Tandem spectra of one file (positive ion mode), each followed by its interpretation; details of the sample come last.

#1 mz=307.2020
m=307.2030 i=10 C17H27N2O3+ precursor,
m=302.8244 i=3,
m=273.1851 i=4,
m=264.1195 i=2,
m=247.1806 i=20 C15H23N2O+ (loss of C2H4O2),
m=226.1800 i=3,
m=190.8547 i=3,
m=183.1212 i=9,
m=182.1179 i=100 C10H16NO2+ (loss of C7H11NO),
m=164.1071 i=12 C10H14NO+ (loss of C7H13NO2),
m=126.1279 i=25 C8H16N+ (loss of C9H11NO3),
m=126.0916 i=7 C7H12NO+ (loss of C10H15NO2),
m=123.1002 i=3,
m=122.0966 i=37 C8H12N+ (loss of C9H15NO3),
m=119.0859 i=2,
m=95.0857 i=5 C7H11+,
m=90.9767 i=3,
m=86.0966 i=19 C5H12N+,
m=83.9910 i=2,
m=83.0858 i=5 C6H11+,
m=81.0701 i=3,
m=72.0811 i=3,
m=63.0841 i=2,
m=55.0548 i=6 C4H7+
Which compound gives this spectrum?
Ion formula probably C17H27N2O3+. Confidence 0.60. Eluted at 3.7 min.

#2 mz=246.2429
m=246.2428 i=100 C14H32NO2+ precursor,
m=229.2358 i=1,
m=229.1437 i=1,
m=228.2323 i=4 C14H30NO+ (loss of H2O),
m=224.9270 i=1,
m=169.0861 i=1,
m=147.1171 i=1,
m=124.0872 i=15,
m=121.1014 i=1,
m=109.1012 i=1,
m=109.0650 i=1,
m=106.0864 i=5,
m=102.0914 i=2,
m=101.0598 i=2 C5H9O2+ (loss of C9H23N),
m=99.0442 i=1,
m=97.0647 i=1,
m=95.0856 i=1,
m=91.8889 i=1,
m=88.0757 i=5,
m=71.0494 i=1,
m=70.0654 i=3,
m=64.9778 i=1,
m=57.0703 i=1 C4H9+ (loss of C10H23NO2)
What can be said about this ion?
The ion is C14H32NO2+. Likely class: Fatty Acyls. Confidence 1.00. Eluted at 3.7 min.

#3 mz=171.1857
m=171.1857 i=20 C10H23N2+ precursor,
m=155.1069 i=2,
m=154.1228 i=32,
m=150.0143 i=10,
m=148.9772 i=9,
m=148.0277 i=3,
m=148.0186 i=3,
m=143.1500 i=11,
m=142.1468 i=100,
m=137.0965 i=8,
m=132.0040 i=3,
m=130.9668 i=5,
m=130.0083 i=3,
m=128.1436 i=6 C8H18N+ (loss of C2H5N),
m=125.0964 i=4,
m=122.0196 i=4,
m=113.1075 i=27 C6H13N2+ (loss of C4H10),
m=111.0807 i=8,
m=109.1014 i=3,
m=106.9633 i=3,
m=101.1155 i=7,
m=100.1121 i=98 C6H14N+ (loss of C4H9N),
m=97.0077 i=2,
m=95.0856 i=5,
m=93.0700 i=4,
m=89.9399 i=2,
m=89.0710 i=9,
m=88.9526 i=10,
m=88.0393 i=2,
m=86.0966 i=10 C5H12N+ (loss of C5H11N),
m=83.0858 i=3,
m=72.0811 i=14 C4H10N+ (loss of C6H13N),
m=72.0446 i=7,
m=69.0702 i=3,
m=67.0546 i=3,
m=55.0548 i=3
Best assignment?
C10H23N2+; most likely C10H22N2 as [M+H]+. No structure assigned. Confidence 0.86. Eluted at 3.7 min.
Ranked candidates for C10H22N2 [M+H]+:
- N,N,N',N'-tetraethylethene-1,2-diamine, CCN(C=CN(CC)CC)CC 0.15
- none of these 0.85

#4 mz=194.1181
m=194.1181 i=100 C11H16NO2+ precursor,
m=177.1276 i=9,
m=172.9778 i=30,
m=170.9732 i=32,
m=154.1228 i=67,
m=149.9617 i=22,
m=149.0599 i=17 C9H9O2+ (loss of C2H7N),
m=144.9831 i=9,
m=142.9787 i=13,
m=141.9707 i=16,
m=138.0666 i=18,
m=137.0965 i=25 C9H13O+ (loss of C2H3NO),
m=135.1170 i=57 C10H15+ (loss of CHNO2),
m=135.0444 i=53 C8H7O2+ (loss of C3H9N),
m=133.0864 i=9,
m=131.9513 i=22,
m=130.0172 i=18,
m=126.9722 i=10,
m=125.9645 i=23,
m=121.1015 i=14 C9H13+ (loss of C2H3NO2),
m=119.9512 i=7,
m=118.9436 i=12,
m=113.9640 i=20,
m=112.0066 i=7,
m=109.9589 i=10,
m=109.0651 i=10 C7H9O+ (loss of C4H7NO),
m=107.0858 i=7 C8H11+ (loss of C3H5NO2),
m=107.0704 i=8,
m=102.9482 i=8,
m=95.0856 i=10 C7H11+ (loss of C4H5NO2),
m=93.0701 i=12 C7H9+ (loss of C4H7NO2),
m=89.0598 i=70,
m=85.9456 i=11,
m=83.9299 i=7,
m=67.0546 i=9 C5H7+ (loss of C6H9NO2),
m=58.0656 i=20 C3H8N+ (loss of C8H8O2)
What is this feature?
Ion formula probably C11H16NO2+. This scan alone may not settle the call. Confidence 0.79. Eluted at 3.7 min.

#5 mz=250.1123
m=250.1121 i=51 C11H16N5S+ precursor,
m=194.0498 i=11 C7H8N5S+ (loss of C4H8),
m=182.0499 i=100 C6H8N5S+ (loss of C5H8),
m=166.0862 i=11,
m=165.0234 i=3,
m=141.0030 i=2,
m=134.0463 i=5 C5H4N5+ (loss of C6H12S),
m=127.9137 i=3,
m=120.0811 i=18 C8H10N+ (loss of C3H6N4S),
m=102.0493 i=3,
m=95.0858 i=5 C7H11+ (loss of C4H5N5S),
m=86.0965 i=5 C5H12N+ (loss of C6H4N4S),
m=69.0702 i=15 C5H9+ (loss of C6H7N5S),
m=67.0546 i=3,
m=59.0496 i=5
What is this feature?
[M+H]+ of C11H15N5S; best candidate, uncertain: N-(3-methylbut-2-enyl)-2-methylsulfanyl-7H-purin-6-amine, CSc1nc(NCC=C(C)C)c2[nH]cnc2n1. Confidence 0.59. Eluted at 3.7 min.
Ranked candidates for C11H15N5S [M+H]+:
- N-(3-methylbut-2-enyl)-2-methylsulfanyl-7H-purin-6-amine, CSc1nc(NCC=C(C)C)c2[nH]cnc2n1 0.59
- none of these 0.41

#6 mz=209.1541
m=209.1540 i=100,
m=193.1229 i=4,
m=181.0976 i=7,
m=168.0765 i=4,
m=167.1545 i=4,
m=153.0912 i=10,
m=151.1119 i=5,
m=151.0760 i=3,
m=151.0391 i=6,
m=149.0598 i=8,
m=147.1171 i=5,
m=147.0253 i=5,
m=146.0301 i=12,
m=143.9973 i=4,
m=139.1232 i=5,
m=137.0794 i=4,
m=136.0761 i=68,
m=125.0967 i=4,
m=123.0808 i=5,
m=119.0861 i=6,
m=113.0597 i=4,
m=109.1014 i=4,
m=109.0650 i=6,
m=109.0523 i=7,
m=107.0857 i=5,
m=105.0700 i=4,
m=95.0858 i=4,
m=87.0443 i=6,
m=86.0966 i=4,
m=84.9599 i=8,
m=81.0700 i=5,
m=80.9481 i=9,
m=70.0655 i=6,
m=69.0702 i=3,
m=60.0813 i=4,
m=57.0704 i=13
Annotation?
C13H21O2+; most likely C13H20O2 as [M+H]+. No structure assigned. Eluted at 3.7 min.

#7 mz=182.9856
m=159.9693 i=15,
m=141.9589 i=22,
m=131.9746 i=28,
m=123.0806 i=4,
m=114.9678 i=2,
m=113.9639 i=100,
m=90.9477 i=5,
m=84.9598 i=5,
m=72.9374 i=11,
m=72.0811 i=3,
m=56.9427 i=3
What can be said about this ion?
Reads as inorganic or metal-containing ion. Confidence 0.80. Eluted at 3.7 min.

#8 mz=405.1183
m=405.1183 i=81 C20H21O9+ precursor,
m=391.0977 i=9,
m=390.0945 i=24 C19H18O9+•,
m=389.0859 i=10,
m=376.0746 i=20,
m=375.0713 i=100 C18H15O9+ (loss of C2H6),
m=357.0601 i=10 C18H13O8+ (loss of C2H8O),
m=309.0868 i=5,
m=301.1553 i=9,
m=281.0922 i=7,
m=263.0816 i=11,
m=255.1593 i=20,
m=240.8232 i=4,
m=237.1488 i=12,
m=221.0447 i=12 C11H9O5+ (loss of C9H12O4),
m=219.1378 i=12,
m=209.1541 i=9,
m=201.1281 i=7 C14H17O+,
m=191.1437 i=5,
m=173.1329 i=9 C13H17+,
m=167.1434 i=4,
m=159.1167 i=6 C12H15+,
m=135.0807 i=6 C9H11O+,
m=123.0439 i=4,
m=121.1017 i=4 C9H13+,
m=121.0650 i=5 C8H9O+,
m=115.0755 i=4,
m=114.0130 i=4,
m=109.1012 i=5 C8H13+,
m=109.0649 i=6 C7H9O+,
m=107.0857 i=5 C8H11+,
m=99.0441 i=5 C5H7O2+,
m=97.0649 i=6 C6H9O+,
m=95.0857 i=7 C7H11+,
m=90.9765 i=4,
m=81.0700 i=9 C6H9+
Annotation?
Ion formula probably C20H21O9+. Likely class: Flavonoids. Confidence 0.88. Eluted at 3.7 min.

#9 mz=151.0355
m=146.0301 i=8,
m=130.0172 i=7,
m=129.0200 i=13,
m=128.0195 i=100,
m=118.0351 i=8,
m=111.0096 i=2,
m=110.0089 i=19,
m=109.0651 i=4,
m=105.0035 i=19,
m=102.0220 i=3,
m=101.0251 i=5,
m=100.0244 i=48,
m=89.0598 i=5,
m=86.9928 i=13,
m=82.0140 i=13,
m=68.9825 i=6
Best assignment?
Likely magnesium adduct ion: MgC5H7N2O2+. Confidence 0.79. Eluted at 3.7 min.

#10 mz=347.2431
m=311.2222 i=9 C18H31O4+ (loss of 2 H2O),
m=309.2943 i=6,
m=294.2148 i=20,
m=293.2112 i=100 C18H29O3+ (loss of 3 H2O),
m=276.2041 i=14,
m=275.2004 i=65 C18H27O2+ (loss of H8O4),
m=273.7605 i=6,
m=257.1898 i=13 C18H25O+ (loss of H10O5),
m=243.1495 i=7,
m=229.1953 i=6 C17H25+ (loss of CH10O6),
m=195.1389 i=7,
m=177.1277 i=7 C12H17O+ (loss of C6H18O5),
m=167.1067 i=12 C10H15O2+ (loss of C8H20O4),
m=159.1166 i=8 C12H15+ (loss of C6H20O6),
m=157.1010 i=7 C12H13+ (loss of C6H22O6),
m=153.0913 i=13 C9H13O2+ (loss of C9H22O4),
m=149.0960 i=7 C10H13O+ (loss of C8H22O5),
m=145.1012 i=7 C11H13+,
m=135.1168 i=8 C10H15+,
m=133.1016 i=16 C10H13+,
m=131.0860 i=9 C10H11+,
m=123.0441 i=8 C7H7O2+,
m=121.1014 i=13 C9H13+,
m=111.0804 i=6 C7H11O+,
m=109.1014 i=15 C8H13+,
m=107.0856 i=8 C8H11+,
m=105.0701 i=9 C8H9+,
m=95.0856 i=20 C7H11+,
m=93.0699 i=11 C7H9+,
m=91.8878 i=8,
m=91.0544 i=9 C7H7+,
m=84.0810 i=6,
m=81.0700 i=29 C6H9+,
m=80.9481 i=12,
m=71.0494 i=6 C4H7O+,
m=67.0546 i=10 C5H7+
Annotation?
C18H35O6+; most likely C18H34O6 as [M+H]+. No structure assigned. Likely class: Fatty Acyls. Confidence 0.96. Eluted at 3.8 min.
Ranked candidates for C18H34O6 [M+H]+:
- Phloionic acid, O=C(O)CCCCCCCC(O)C(O)CCCCCCCC(=O)O 0.30
- none of these 0.70

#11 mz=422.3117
m=278.2197 i=21,
m=277.2164 i=100 C18H29O2+ (loss of C3H15NO5),
m=269.1751 i=25,
m=215.1648 i=20 C12H23O3+,
m=213.1489 i=16 C12H21O3+,
m=195.1385 i=48 C12H19O2+,
m=189.1126 i=64 C9H17O4+,
m=179.1431 i=22 C12H19O+,
m=177.1276 i=36 C12H17O+,
m=173.1175 i=71 C9H17O3+,
m=163.1119 i=17 C11H15O+,
m=161.1324 i=33 C12H17+,
m=159.1169 i=34 C12H15+,
m=155.1070 i=31 C9H15O2+,
m=151.1120 i=37 C10H15O+,
m=149.1327 i=35 C11H17+,
m=141.1278 i=18 C9H17O+,
m=135.1171 i=38 C10H15+,
m=133.1015 i=23 C10H13+,
m=125.0964 i=75 C8H13O+,
m=123.1170 i=49 C9H15+,
m=121.1014 i=15 C9H13+,
m=119.0859 i=17 C9H11+,
m=109.1013 i=46 C8H13+,
m=107.0856 i=32 C8H11+,
m=103.0391 i=26 C4H7O3+,
m=99.0805 i=44 C6H11O+,
m=97.1013 i=43 C7H13+,
m=95.0856 i=39 C7H11+,
m=93.0699 i=33 C7H9+,
m=83.0857 i=38 C6H11+,
m=81.0701 i=100 C6H9+,
m=71.0859 i=51 C5H11+,
m=67.0546 i=69 C5H7+,
m=57.0340 i=25 C3H5O+,
m=55.0547 i=17 C4H7+
Which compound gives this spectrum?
Probably MG 18:1;O3, C21H40O7, as [M+NH4]+. Confidence 0.84. Eluted at 3.8 min.

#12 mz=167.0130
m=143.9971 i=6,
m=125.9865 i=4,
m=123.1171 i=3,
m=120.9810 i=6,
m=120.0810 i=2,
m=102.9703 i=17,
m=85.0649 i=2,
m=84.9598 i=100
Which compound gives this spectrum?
Reads as inorganic or metal-containing ion. Confidence 0.80. Eluted at 3.8 min.

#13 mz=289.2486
m=244.1908 i=7 C13H26NO3+ (loss of C2H7N),
m=227.1837 i=15,
m=226.1802 i=100 C13H24NO2+ (loss of C2H9NO),
m=220.9347 i=3,
m=208.1700 i=5 C13H22NO+ (loss of C2H11NO2),
m=198.1858 i=2,
m=181.1780 i=2,
m=180.1749 i=9 C12H22N+ (loss of C3H11NO3),
m=163.1482 i=5 C12H19+ (loss of C3H14N2O3),
m=90.9767 i=11,
m=81.0700 i=2
Which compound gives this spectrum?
Ion formula probably C15H33N2O3+. Confidence 0.61. Eluted at 3.8 min.

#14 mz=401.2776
m=401.2774 i=100 C22H38N2NaO3+ precursor,
m=364.3039 i=4,
m=259.1444 i=6,
m=248.1987 i=3 C14H27NNaO+ (loss of C8H11NO2),
m=216.7856 i=3,
m=213.0253 i=3,
m=211.1497 i=4,
m=210.9763 i=3,
m=210.9655 i=4,
m=180.1021 i=12 C10H14NO2+,
m=166.0862 i=5 C9H12NO2+,
m=135.1170 i=4 C10H15+,
m=131.0021 i=3,
m=129.0912 i=4 C7H13O2+,
m=128.9538 i=4,
m=121.1014 i=6 C9H13+,
m=116.0708 i=8 C5H10NO2+,
m=109.1014 i=5 C8H13+,
m=93.0700 i=4 C7H9+,
m=90.0807 i=3,
m=87.0441 i=3 C4H7O2+,
m=81.0700 i=5 C6H9+,
m=74.9526 i=2,
m=72.0811 i=3 C4H10N+,
m=70.0654 i=5 C4H8N+
Identity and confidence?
C22H38N2NaO3+; most likely C22H38N2O3 as [M+Na]+. No structure assigned. Another ion of the same compound would help confirm this. Confidence 0.74. Eluted at 3.8 min.

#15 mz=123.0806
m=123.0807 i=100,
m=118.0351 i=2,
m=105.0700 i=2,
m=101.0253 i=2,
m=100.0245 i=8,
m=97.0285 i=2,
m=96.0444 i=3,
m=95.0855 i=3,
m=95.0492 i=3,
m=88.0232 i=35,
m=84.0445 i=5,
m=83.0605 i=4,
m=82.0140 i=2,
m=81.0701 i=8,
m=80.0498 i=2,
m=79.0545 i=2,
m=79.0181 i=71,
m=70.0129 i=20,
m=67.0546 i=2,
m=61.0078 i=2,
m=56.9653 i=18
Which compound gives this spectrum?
C8H11O+; most likely C8H10O as [M+H]+. No structure assigned. Eluted at 3.8 min.

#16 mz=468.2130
m=468.2126 i=100 C25H30N3O6+ precursor,
m=455.3911 i=7,
m=414.4431 i=7,
m=409.1946 i=23,
m=408.1922 i=60 C23H26N3O4+ (loss of C2H4O2),
m=401.2772 i=33,
m=390.1811 i=14 C23H24N3O3+ (loss of C2H6O3),
m=343.1292 i=26 C18H19N2O5+ (loss of C7H11NO),
m=335.0722 i=7,
m=331.1291 i=10 C17H19N2O5+ (loss of C8H11NO),
m=300.1431 i=14,
m=299.1389 i=44 C17H19N2O3+ (loss of C8H11NO3),
m=288.1443 i=7,
m=287.1390 i=48 C16H19N2O3+ (loss of C9H11NO3),
m=273.1232 i=8 C15H17N2O3+ (loss of C10H13NO3),
m=272.1133 i=15 C12H18NO6+ (loss of C13H12N2),
m=271.1077 i=21 C15H15N2O3+ (loss of C10H15NO3),
m=269.1281 i=8 C16H17N2O2+ (loss of C9H13NO4),
m=229.1331 i=8 C14H17N2O+,
m=227.1173 i=9 C14H15N2O+,
m=205.2102 i=7,
m=174.8787 i=7,
m=173.0216 i=12,
m=147.1165 i=8 C11H15+,
m=145.1012 i=9 C11H13+,
m=136.0762 i=8 C8H10NO+,
m=128.9537 i=7,
m=121.1011 i=7 C9H13+,
m=99.0803 i=8 C6H11O+,
m=98.9843 i=26,
m=97.0649 i=8 C6H9O+,
m=95.0857 i=7 C7H11+,
m=91.8882 i=13,
m=81.0701 i=12 C6H9+,
m=72.1007 i=7,
m=57.0340 i=7 C3H5O+
Annotation?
The ion is C25H30N3O6+. This scan alone may not settle the call. Confidence 0.93. Eluted at 3.9 min.
